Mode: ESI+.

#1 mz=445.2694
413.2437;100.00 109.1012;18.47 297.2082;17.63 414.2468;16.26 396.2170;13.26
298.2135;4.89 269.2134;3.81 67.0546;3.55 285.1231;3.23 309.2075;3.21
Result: Mass differences fit CH4O to 413.2437. Small ions: 109.1012 C8H13+. Candidate ion formulas, none certain: C25H37N2O5+, score 0.22. RT = 2.3 min

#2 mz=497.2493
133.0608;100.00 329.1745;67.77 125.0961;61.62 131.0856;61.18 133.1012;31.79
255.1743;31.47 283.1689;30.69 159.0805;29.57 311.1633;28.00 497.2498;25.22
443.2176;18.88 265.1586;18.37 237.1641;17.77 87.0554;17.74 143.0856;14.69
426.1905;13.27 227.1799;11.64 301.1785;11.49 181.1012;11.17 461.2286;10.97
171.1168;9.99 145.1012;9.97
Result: Mass differences fit 2 H2O to 461.2286, 3 H2O to 443.2176. Candidate ion formulas, none certain: C24H37N2O9+, score 0.51. Top candidate: [M+H]+ of C24H36N2O9. If C24H37N2O9+: peaks explained: 461.2286 C24H33N2O7+, 443.2176 C24H31N2O6+, 426.1905 C24H28NO6+, 329.1745 C20H25O4+, 301.1785 C19H25O3+, 283.1689 C19H23O2+, 265.1586 C19H21O+, 255.1743 C18H23O+, 237.1641 C18H21+, 227.1799 C17H23+, 181.1012 C14H13+, 171.1168 C13H15+, 159.0805 C11H11O+, 145.1012 C11H13+, 143.0856 C11H11+, 133.1012 C10H13+, 133.0608 C4H9N2O3+, 131.0856 C10H11+, 125.0961 C8H13O+, 87.0554 C3H7N2O+. RT = 2.3 min

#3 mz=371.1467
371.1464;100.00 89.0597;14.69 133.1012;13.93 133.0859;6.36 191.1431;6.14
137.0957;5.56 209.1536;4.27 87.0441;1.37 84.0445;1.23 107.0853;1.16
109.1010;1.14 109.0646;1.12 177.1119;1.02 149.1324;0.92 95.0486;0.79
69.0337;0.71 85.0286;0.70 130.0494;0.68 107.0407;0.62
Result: Ion formula probably C21H23O6+. A better scan would help confirm this. Estimated probability 0.79. RT = 2.2 min.
Annotated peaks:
m/z 69.0337 C4H5O+
m/z 85.0286 C4H5O2+
m/z 87.0441 C4H7O2+
m/z 95.0486 C6H7O+
m/z 107.0853 C8H11+
m/z 109.0646 C7H9O+
m/z 109.1010 C8H13+
m/z 133.1012 C10H13+
m/z 137.0957 C9H13O+
m/z 149.1324 C11H17+
m/z 191.1431 C13H19O+
m/z 371.1464 C21H23O6+ (precursor)
Structure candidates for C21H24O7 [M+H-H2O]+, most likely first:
Simulanol, COc1cc(C2Oc3c(OC)cc(C=CCO)cc3C2CO)cc(OC)c1O (14%)
other (86%)

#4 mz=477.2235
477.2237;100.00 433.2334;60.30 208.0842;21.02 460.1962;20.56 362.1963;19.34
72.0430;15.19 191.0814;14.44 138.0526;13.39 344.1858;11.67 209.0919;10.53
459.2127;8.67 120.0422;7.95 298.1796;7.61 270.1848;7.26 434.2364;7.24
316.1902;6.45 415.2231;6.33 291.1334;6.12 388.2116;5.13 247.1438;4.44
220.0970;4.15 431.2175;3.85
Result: Probably not a sample metabolite as such: calcium adduct ion, CaC18H37N4O8+. Estimated probability 0.56. RT = 2.3 min

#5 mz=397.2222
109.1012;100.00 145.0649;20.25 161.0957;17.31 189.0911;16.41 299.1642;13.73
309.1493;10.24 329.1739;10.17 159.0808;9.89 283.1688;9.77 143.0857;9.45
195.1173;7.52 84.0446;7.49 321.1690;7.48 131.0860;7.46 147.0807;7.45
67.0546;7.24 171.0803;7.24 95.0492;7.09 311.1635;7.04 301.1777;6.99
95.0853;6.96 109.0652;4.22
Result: Ion formula probably C21H33O7+. Estimated probability 0.50. RT = 2.2 min.
Annotated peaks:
m/z 67.0546 C5H7+
m/z 95.0492 C6H7O+
m/z 95.0853 C7H11+
m/z 109.0652 C7H9O+
m/z 109.1012 C8H13+
m/z 131.0860 C10H11+
m/z 143.0857 C11H11+
m/z 145.0649 C10H9O+
m/z 147.0807 C10H11O+
m/z 159.0808 C11H11O+
m/z 161.0957 C11H13O+
m/z 171.0803 C12H11O+
m/z 189.0911 C12H13O2+
m/z 195.1173 C15H15+
m/z 283.1688 C19H23O2+
m/z 299.1642 C19H23O3+ (C2H10O4 lost)
m/z 309.1493 C20H21O3+ (CH12O4 lost)
m/z 311.1635 C20H23O3+ (CH10O4 lost)
m/z 321.1690 C18H25O5+ (C3H8O2 lost)
m/z 329.1739 C20H25O4+ (CH8O3 lost)
Structure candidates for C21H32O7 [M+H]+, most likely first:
Rubescensin O, C=C1C2CCC3C45C(O)CCC(C)(C)C4C(O)C(O)(OC5OC)C3(C1O)C2O (13%)
other (87%)

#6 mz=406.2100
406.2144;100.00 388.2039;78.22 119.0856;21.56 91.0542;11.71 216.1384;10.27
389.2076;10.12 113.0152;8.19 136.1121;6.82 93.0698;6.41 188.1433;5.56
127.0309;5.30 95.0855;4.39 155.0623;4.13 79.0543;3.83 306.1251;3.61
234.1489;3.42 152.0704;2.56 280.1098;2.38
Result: Small ions: 136.1121 C9H14N+, 119.0856 C9H11+, 95.0855 C7H11+, 93.0698 C7H9+, 91.0542 C7H7+. RT = 2.4 min

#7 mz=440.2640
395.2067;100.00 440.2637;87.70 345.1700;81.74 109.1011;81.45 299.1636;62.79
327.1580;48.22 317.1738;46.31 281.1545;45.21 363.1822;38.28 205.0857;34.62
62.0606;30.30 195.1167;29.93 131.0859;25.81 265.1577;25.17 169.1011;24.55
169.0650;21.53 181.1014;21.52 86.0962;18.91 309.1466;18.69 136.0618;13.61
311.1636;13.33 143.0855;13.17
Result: Ion formula probably C23H38NO7+. Estimated probability 0.63. RT = 2.2 min.
Annotated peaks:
m/z 109.1011 C8H13+
m/z 131.0859 C10H11+
m/z 143.0855 C11H11+
m/z 169.0650 C12H9O+
m/z 169.1011 C13H13+
m/z 181.1014 C14H13+
m/z 195.1167 C15H15+
m/z 205.0857 C12H13O3+
m/z 311.1636 C20H23O3+
m/z 327.1580 C20H23O4+
m/z 345.1700 C20H25O5+ (C3H13NO2 lost)
m/z 363.1822 C20H27O6+ (C3H11NO lost)
m/z 395.2067 C21H31O7+ (C2H7N lost)
m/z 440.2637 C23H38NO7+ (precursor)

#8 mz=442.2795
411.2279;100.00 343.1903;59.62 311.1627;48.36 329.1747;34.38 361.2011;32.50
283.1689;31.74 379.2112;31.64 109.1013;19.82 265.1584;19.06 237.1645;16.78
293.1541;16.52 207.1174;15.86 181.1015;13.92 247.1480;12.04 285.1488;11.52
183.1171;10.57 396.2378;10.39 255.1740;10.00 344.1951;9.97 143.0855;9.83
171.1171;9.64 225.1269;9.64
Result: Ion C23H40NO7+, likely [M+NH4]+ of C23H36O7; structure open. Estimated probability 0.95. RT = 2.2 min.
Annotated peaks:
m/z 109.1013 C8H13+
m/z 143.0855 C11H11+
m/z 171.1171 C13H15+
m/z 181.1015 C14H13+
m/z 183.1171 C14H15+
m/z 207.1174 C16H15+
m/z 225.1269 C16H17O+
m/z 237.1645 C18H21+
m/z 311.1627 C20H23O3+
m/z 329.1747 C20H25O4+
m/z 343.1903 C21H27O4+ (C2H13NO3 lost)
m/z 361.2011 C21H29O5+ (C2H11NO2 lost)
m/z 379.2112 C21H31O6+ (C2H9NO lost)
m/z 396.2378 C21H34NO6+ (C2H6O lost)

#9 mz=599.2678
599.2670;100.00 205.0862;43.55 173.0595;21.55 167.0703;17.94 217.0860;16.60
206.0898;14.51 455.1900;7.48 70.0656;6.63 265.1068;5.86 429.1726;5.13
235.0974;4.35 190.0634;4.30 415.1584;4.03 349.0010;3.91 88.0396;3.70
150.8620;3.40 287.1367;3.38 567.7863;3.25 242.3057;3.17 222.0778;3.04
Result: Small ions: 88.0396 C3H6NO2+, 70.0656 C4H8N+. Possible markers: 70.0656 (proline immonium). RT = 2.3 min

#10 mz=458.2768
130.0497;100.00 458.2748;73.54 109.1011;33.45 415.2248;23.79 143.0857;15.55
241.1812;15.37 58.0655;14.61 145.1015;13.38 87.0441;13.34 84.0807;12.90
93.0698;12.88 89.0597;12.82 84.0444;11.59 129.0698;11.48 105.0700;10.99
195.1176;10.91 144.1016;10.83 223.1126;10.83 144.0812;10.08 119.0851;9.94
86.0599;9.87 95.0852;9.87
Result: Small ions: 145.1015 C11H13+, 144.0812 C10H10N+, 143.0857 C11H11+, 130.0497 C5H8NO3+, 129.0698 C10H9+, 119.0851 C9H11+, 109.1011 C8H13+, 105.0700 C8H9+, 95.0852 C7H11+, 93.0698 C7H9+, 89.0597 C4H9O2+, 87.0441 C4H7O2+, 86.0599 C4H8NO+, 84.0807 C5H10N+, 84.0444 C4H6NO+, 58.0655 C3H8N+. RT = 2.4 min

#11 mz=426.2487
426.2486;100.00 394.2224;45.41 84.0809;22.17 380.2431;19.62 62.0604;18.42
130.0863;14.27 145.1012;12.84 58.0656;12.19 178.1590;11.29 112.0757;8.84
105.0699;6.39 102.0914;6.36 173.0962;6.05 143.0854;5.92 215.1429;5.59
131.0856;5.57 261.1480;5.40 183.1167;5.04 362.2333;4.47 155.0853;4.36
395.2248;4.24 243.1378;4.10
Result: Ion formula probably C22H36NO7+. Estimated probability 0.82. RT = 2.3 min.
Annotated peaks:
m/z 58.0656 C3H8N+
m/z 62.0604 C2H8NO+
m/z 84.0809 C5H10N+
m/z 102.0914 C5H12NO+
m/z 105.0699 C8H9+
m/z 112.0757 C6H10NO+
m/z 130.0863 C6H12NO2+
m/z 131.0856 C10H11+
m/z 143.0854 C11H11+
m/z 145.1012 C11H13+
m/z 155.0853 C12H11+
m/z 173.0962 C12H13O+
m/z 178.1590 C12H20N+
m/z 183.1167 C14H15+
m/z 215.1429 C15H19O+
m/z 261.1480 C16H21O3+
m/z 362.2333 C21H32NO4+ (CH2O2 + H2O lost)
m/z 380.2431 C21H34NO5+ (CH2O2 lost)
m/z 394.2224 C21H32NO6+ (CH4O lost)
m/z 426.2486 C22H36NO7+ (precursor)

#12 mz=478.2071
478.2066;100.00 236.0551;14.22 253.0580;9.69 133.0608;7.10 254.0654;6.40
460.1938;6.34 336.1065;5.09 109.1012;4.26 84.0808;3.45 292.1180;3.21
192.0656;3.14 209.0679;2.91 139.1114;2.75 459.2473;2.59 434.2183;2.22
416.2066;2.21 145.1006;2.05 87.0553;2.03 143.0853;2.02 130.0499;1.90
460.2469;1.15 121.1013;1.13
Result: Mass differences fit CO2 to 434.2183. Small ions: 145.1006 C11H13+, 143.0853 C11H11+, 130.0499 C5H8NO3+, 121.1013 C9H13+, 109.1012 C8H13+, 87.0553 C3H7N2O+, 84.0808 C5H10N+. Possible markers: 84.0808 (lysine or pipecolate immonium). RT = 2.3 min

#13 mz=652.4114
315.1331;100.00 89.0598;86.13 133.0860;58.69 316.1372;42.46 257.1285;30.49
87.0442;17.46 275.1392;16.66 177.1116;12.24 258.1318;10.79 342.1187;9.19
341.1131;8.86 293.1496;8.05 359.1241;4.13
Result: Ion formula probably C28H62NO15+. Class: Organooxygen compounds. Estimated probability 0.75. RT = 2.2 min.
Annotated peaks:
m/z 87.0442 C4H7O2+
m/z 89.0598 C4H9O2+
m/z 133.0860 C6H13O3+
m/z 177.1116 C8H17O4+
m/z 315.1331 C14H21NO7+•
m/z 342.1187 C15H20NO8+

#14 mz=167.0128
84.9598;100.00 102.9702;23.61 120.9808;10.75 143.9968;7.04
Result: Likely inorganic or metal-containing ion. Estimated probability 0.80. RT = 2.4 min

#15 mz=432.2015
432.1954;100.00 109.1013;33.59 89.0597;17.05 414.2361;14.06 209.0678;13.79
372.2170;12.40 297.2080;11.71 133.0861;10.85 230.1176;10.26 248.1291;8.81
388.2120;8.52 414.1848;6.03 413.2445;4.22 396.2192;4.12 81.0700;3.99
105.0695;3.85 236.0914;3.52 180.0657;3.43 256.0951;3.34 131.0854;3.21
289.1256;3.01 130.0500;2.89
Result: Mass differences fit CO2 to 388.2120. Small ions: 133.0861 C6H13O3+, 131.0854 C10H11+, 130.0500 C5H8NO3+, 109.1013 C8H13+, 105.0695 C8H9+, 89.0597 C4H9O2+, 81.0700 C6H9+. Possible markers: 133.0861 (polyethylene glycol unit), 89.0597 (polyethylene glycol unit). RT = 2.4 min

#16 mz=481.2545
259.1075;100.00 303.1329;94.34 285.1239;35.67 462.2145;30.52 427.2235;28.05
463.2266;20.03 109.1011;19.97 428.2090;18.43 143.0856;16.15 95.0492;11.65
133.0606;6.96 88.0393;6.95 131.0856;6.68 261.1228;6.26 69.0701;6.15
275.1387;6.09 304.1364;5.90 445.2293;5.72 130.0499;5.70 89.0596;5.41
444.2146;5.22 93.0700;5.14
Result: Mass differences fit 3 H2O to 427.2235. Small ions: 143.0856 C11H11+, 131.0856 C10H11+, 130.0499 C5H8NO3+, 109.1011 C8H13+, 93.0700 C7H9+, 89.0596 C4H9O2+, 88.0393 C3H6NO2+, 69.0701 C5H9+. RT = 2.4 min

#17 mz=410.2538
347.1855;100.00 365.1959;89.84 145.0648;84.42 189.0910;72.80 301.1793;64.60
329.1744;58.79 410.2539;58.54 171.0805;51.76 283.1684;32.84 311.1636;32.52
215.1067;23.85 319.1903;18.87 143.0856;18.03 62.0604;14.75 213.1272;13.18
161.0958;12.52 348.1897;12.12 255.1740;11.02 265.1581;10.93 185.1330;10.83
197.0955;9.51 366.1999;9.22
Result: Ion formula probably C22H36NO6+. A better scan would help confirm this. Estimated probability 0.67. RT = 2.2 min.
Annotated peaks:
m/z 62.0604 C2H8NO+
m/z 143.0856 C11H11+
m/z 145.0648 C10H9O+
m/z 161.0958 C11H13O+
m/z 171.0805 C12H11O+
m/z 185.1330 C14H17+
m/z 189.0910 C12H13O2+
m/z 197.0955 C14H13O+
m/z 213.1272 C15H17O+
m/z 215.1067 C14H15O2+
m/z 265.1581 C19H21O+
m/z 283.1684 C19H23O2+
m/z 301.1793 C19H25O3+
m/z 311.1636 C20H23O3+ (C2H13NO3 lost)
m/z 319.1903 C19H27O4+ (C3H9NO2 lost)
m/z 329.1744 C20H25O4+ (C2H11NO2 lost)
m/z 347.1855 C20H27O5+ (C2H9NO lost)
m/z 365.1959 C20H29O6+ (C2H7N lost)
m/z 410.2539 C22H36NO6+ (precursor)

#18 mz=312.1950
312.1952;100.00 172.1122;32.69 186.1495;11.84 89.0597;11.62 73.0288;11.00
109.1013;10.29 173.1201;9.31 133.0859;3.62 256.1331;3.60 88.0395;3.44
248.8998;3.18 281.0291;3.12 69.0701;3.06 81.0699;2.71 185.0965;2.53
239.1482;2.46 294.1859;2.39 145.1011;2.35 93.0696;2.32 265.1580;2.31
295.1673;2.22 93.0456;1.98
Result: Ion C20H26NO2+, likely [M+H]+ of C20H25NO2; structure open. Estimated probability 0.85. RT = 2.3 min.
Annotated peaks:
m/z 69.0701 C5H9+
m/z 73.0288 C3H5O2+
m/z 81.0699 C6H9+
m/z 88.0395 C3H6NO2+
m/z 93.0696 C7H9+
m/z 109.1013 C8H13+
m/z 145.1011 C11H13+
m/z 172.1122 C12H14N+
m/z 173.1201 C12H15N+•
m/z 185.0965 C13H13O+
m/z 186.1495 C10H20NO2+
m/z 256.1331 C16H18NO2+ (C4H8 lost)
m/z 265.1580 C19H21O+ (CH5NO lost)
m/z 294.1859 C20H24NO+ (H2O lost)
m/z 312.1952 C20H26NO2+ (precursor)
Structure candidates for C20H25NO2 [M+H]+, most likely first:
Dienogest, CC12CCC3=C4CCC(=O)C=C4CCC3C1CCC2(O)CC#N (17%)
CC12C=CC(=O)C=C1CCC1C2CCC2(C)C1CCC2(O)C#N (13%)
CC1(C)CC(=O)C2(Cc3ccccc3N3CCCCC32)C(=O)C1 (4%)
Cc1cccc2c1CC(C)(C)N=C2C1=C(O)CC(C)(C)CC1=O (4%)
other (62%)

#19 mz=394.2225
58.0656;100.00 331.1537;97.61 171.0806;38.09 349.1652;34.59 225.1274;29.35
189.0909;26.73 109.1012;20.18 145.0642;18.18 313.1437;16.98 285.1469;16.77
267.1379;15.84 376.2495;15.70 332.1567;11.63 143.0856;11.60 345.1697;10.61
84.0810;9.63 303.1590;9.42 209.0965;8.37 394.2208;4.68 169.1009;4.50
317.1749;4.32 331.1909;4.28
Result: [M+H]+ of C22H27N5O2; best candidate, uncertain: Branaplam, CC1(C)CC(Oc2ccc(-c3ccc(-c4cn[nH]c4)cc3O)nn2)CC(C)(C)N1. Estimated probability 0.58. RT = 2.2 min.
Annotated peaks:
m/z 58.0656 C3H8N+
m/z 84.0810 C5H10N+
m/z 109.1012 C8H13+
m/z 143.0856 C11H11+
m/z 145.0642 C10H9O+
m/z 169.1009 C13H13+
m/z 171.0806 C12H11O+
m/z 189.0909 C12H13O2+
m/z 209.0965 C15H13O+
m/z 225.1274 C16H17O+
m/z 267.1379 C18H19O2+
m/z 285.1469 C16H19N3O2+•
m/z 303.1590 C19H19N4+ (C3H9NO2 lost)
m/z 313.1437 C20H17N4+ (C2H11NO2 lost)
m/z 317.1749 C20H21N4+ (C2H7NO2 lost)
m/z 331.1537 C20H19N4O+ (C2H9NO lost)
m/z 331.1909 C21H23N4+ (CH5NO2 lost)
m/z 345.1697 C21H21N4O+ (CH7NO lost)
m/z 349.1652 C20H21N4O2+ (C2H7N lost)
m/z 394.2208 C22H28N5O2+ (precursor)
Structure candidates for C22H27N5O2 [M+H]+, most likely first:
Branaplam, CC1(C)CC(Oc2ccc(-c3ccc(-c4cn[nH]c4)cc3O)nn2)CC(C)(C)N1 (58%)
other (42%)

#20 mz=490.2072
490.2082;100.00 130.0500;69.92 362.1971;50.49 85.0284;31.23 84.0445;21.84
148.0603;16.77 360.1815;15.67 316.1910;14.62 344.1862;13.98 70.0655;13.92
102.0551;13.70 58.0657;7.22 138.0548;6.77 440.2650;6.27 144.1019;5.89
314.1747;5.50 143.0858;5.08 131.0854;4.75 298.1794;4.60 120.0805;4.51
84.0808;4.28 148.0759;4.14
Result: Candidate ion formulas, none certain: C25H32NO9+, score 0.50. If C25H32NO9+: peaks explained: 362.1971 C20H28NO5+, 360.1815 C20H26NO5+, 344.1862 C20H26NO4+, 316.1910 C19H26NO3+, 314.1747 C19H24NO3+, 298.1794 C19H24NO2+, 143.0858 C11H11+, 131.0854 C10H11+, 85.0284 C4H5O2+. RT = 2.3 min

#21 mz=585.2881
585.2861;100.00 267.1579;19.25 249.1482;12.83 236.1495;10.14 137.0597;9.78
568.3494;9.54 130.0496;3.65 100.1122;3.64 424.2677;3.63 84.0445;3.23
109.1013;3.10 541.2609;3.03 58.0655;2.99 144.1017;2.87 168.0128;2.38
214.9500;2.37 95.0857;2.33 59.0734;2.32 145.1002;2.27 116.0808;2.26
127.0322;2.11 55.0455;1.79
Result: Small ions: 130.0496 C5H8NO3+, 109.1013 C8H13+, 100.1122 C6H14N+, 95.0857 C7H11+, 84.0445 C4H6NO+, 58.0655 C3H8N+. Possible markers: 84.0445 (glutamate or glutamine fragment). RT = 2.4 min

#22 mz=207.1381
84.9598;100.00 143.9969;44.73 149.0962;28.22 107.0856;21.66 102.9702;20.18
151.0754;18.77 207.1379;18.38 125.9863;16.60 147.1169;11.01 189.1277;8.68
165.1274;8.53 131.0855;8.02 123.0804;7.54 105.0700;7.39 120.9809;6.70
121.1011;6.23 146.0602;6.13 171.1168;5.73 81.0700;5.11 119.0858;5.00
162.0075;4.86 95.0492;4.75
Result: The ion is C13H19O2+. Much of the strong signal is not assigned to this ion. RT = 2.3 min

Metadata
Source given for the study: environmental samples
MS platform: Q Exactive
Preparation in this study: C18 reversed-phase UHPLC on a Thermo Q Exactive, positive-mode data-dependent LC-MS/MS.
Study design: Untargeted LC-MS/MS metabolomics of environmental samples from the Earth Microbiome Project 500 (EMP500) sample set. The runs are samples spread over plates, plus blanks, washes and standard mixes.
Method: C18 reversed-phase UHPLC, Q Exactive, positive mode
Dataset: EMP 500 Metabolomics
